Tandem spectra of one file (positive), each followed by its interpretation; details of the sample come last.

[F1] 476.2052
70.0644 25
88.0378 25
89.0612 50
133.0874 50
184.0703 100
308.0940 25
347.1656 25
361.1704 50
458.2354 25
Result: Fragments with one fitting formula: 88.0378 C3H6NO2+, 70.0644 C4H8N+. The spectrum may be mixed. tR 8.0 min.

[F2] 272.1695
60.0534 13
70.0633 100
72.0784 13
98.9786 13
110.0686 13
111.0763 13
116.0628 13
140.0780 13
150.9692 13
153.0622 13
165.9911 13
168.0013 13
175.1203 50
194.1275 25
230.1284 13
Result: Ion formula C11H22N5O3+; adduct and structure open. This scan alone may not settle the call. tR 7.7 min.

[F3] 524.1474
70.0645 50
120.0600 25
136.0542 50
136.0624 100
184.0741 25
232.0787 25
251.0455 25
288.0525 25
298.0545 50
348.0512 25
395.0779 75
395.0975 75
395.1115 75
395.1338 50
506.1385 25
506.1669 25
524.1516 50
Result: Tentative formulas, best first: C26H26N3O7S+, score 0.13. Fragments with one fitting formula: 70.0645 C4H8N+. The spectrum may be mixed. tR 8.0 min.

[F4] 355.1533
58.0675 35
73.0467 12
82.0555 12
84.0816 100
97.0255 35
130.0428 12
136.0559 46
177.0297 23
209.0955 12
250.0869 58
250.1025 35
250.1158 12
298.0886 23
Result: Tentative composition C14H23N6O3S+. Confidence 0.57. The spectrum may be mixed. tR 7.7 min.
Structure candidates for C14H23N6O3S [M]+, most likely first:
S-Adenosylmethioninamine, C[S+](CCCN)CC1OC(n2cnc3c(N)ncnc32)C(O)C1O (0.32)
not listed (0.68)
Assigned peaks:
250.1025 C12H16N3OS+
209.0955 C7H17N2O3S+
177.0297 C8H5N2O3+
130.0428 C4H8N3S+
84.0816 C5H10N+

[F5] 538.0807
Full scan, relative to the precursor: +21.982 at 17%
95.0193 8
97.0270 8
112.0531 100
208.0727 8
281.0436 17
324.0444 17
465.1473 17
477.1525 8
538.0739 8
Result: Tentative formulas, best first: C30H15F3N3O2S+, score 0.16. tR 7.7 min.

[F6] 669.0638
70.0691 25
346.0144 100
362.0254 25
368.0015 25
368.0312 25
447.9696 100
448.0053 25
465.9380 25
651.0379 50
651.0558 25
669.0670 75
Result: Unknown. The spectrum may be mixed. tR 7.7 min.

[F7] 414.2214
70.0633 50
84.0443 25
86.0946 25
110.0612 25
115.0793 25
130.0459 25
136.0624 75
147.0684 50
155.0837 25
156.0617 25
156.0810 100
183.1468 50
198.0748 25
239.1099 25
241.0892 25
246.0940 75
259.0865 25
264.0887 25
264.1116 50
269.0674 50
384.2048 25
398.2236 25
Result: Fragments with one fitting formula: 156.0810 C11H10N+, 110.0612 C6H8NO+, 84.0443 C4H6NO+. The spectrum may be mixed. tR 8.0 min.

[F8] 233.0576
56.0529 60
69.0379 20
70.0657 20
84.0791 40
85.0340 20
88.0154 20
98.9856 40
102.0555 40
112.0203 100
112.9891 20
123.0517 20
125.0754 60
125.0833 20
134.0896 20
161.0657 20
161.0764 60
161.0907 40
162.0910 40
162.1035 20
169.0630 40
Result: Fragments with one fitting formula: 161.0907 C6H13N2O3+, 102.0555 C4H8NO2+, 70.0657 C4H8N+. The spectrum may be mixed. tR 7.8 min.

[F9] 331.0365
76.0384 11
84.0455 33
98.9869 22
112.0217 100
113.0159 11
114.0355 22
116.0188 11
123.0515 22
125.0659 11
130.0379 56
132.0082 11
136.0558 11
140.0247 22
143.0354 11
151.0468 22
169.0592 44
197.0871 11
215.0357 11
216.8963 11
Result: Fragments with one fitting formula: 84.0455 C4H6NO+, 76.0384 C2H6NO2+. The spectrum may be mixed. tR 7.9 min.

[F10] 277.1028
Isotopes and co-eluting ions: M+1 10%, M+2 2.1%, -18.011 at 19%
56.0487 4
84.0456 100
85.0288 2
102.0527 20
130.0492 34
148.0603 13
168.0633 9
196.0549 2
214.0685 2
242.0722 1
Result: Likely .gamma.-Glutamyl-L-glutamic Acid, NC(CCC(=O)NC(CCC(=O)O)C(=O)O)C(=O)O (C10H16N2O7, [M+H]+). Class: Carboxylic acids and derivatives. Confidence 0.83. tR 7.8 min.
Structure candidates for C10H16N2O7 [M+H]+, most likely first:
.gamma.-Glutamyl-L-glutamic Acid, NC(CCC(=O)NC(CCC(=O)O)C(=O)O)C(=O)O (0.83)
Glu-glu, NC(CCC(=O)O)C(=O)NC(CCC(=O)O)C(=O)O (0.05)
not listed (0.12)
Assigned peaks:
148.0603 C5H10NO4+ (piece *NC(CCC(=O)O)C(=O)O)
130.0492 C5H8NO3+ (piece *C(=O)CCC(N)C(=O)O)
84.0456 C4H6NO+
56.0487 C3H6N+

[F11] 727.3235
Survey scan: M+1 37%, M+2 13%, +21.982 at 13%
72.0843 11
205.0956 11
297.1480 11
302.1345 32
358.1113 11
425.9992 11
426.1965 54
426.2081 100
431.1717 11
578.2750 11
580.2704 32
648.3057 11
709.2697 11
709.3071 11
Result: No annotation. tR 7.8 min.

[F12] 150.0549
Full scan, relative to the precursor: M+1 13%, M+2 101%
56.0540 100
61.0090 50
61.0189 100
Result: Tentative composition C8H8NO2+. Another ion of the same compound would help confirm this. Much of the strong signal is not assigned to this ion. tR 7.7 min.

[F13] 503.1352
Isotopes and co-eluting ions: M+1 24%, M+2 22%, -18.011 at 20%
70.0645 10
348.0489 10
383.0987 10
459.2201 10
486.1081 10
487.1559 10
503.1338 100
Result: Tentative composition C17H28KN4O11+. Another ion of the same compound would help confirm this. Confidence 0.58. tR 7.7 min.
Assigned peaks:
503.1338 C17H28KN4O11+ (precursor)
486.1081 C17H25KN3O11+
383.0987 C13H20KN4O7+
348.0489 C14H15KNO7+
70.0645 C4H8N+

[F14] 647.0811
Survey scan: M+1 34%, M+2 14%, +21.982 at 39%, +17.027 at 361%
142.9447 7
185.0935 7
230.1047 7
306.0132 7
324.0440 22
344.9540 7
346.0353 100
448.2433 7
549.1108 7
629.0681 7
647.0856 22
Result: No annotation. tR 7.8 min.

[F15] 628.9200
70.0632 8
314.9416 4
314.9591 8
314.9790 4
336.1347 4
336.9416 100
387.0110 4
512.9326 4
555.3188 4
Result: Likely inorganic or metal-containing ion. Confidence 0.65. tR 7.9 min.

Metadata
Source: Homo sapiens
MS platform: ABI Sciex 6600 TripleTOF
Genotype: wild type
Material: Cultured cells
Strain: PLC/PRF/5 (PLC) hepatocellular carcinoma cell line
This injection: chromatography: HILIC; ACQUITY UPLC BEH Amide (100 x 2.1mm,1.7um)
Dataset: A Mammalian Conserved Circular RNA CircLARP2 Regulates Hepatocellular Carcinoma Metastasis and Lipid Metabolism (Part 1)
